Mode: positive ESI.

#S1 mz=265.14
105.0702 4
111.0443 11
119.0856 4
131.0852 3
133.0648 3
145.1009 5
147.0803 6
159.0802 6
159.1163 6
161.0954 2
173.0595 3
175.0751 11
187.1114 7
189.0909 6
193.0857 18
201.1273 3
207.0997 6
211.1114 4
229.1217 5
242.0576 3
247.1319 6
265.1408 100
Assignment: Fragments with one fitting formula: 111.0443 C6H7O2+. No confident formula. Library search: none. It comes off at 2.2 min.

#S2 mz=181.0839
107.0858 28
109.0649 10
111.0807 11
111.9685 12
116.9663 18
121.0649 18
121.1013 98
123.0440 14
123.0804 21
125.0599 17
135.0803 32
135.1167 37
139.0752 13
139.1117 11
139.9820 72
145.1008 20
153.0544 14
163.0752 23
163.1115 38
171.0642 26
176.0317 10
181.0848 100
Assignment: Fragments with one fitting formula: 125.0599 C7H9O2+, 123.0440 C7H7O2+, 111.0807 C7H11O+, 109.0649 C7H9O+. No confident formula. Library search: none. It comes off at 2.2 min.

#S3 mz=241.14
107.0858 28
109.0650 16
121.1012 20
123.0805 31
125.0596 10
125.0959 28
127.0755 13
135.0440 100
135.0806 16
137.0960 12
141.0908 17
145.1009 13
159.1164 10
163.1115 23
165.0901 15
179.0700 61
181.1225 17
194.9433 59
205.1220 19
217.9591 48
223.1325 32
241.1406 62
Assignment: No confident formula. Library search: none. It comes off at 2.2 min.

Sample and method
Instrument: qExactive
Study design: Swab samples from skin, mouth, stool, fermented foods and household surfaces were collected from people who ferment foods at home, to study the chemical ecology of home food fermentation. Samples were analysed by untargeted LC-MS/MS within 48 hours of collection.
Run type: blank
Method: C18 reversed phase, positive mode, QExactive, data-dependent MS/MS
Title: Fermentation Festival Samples GNPS
MassIVE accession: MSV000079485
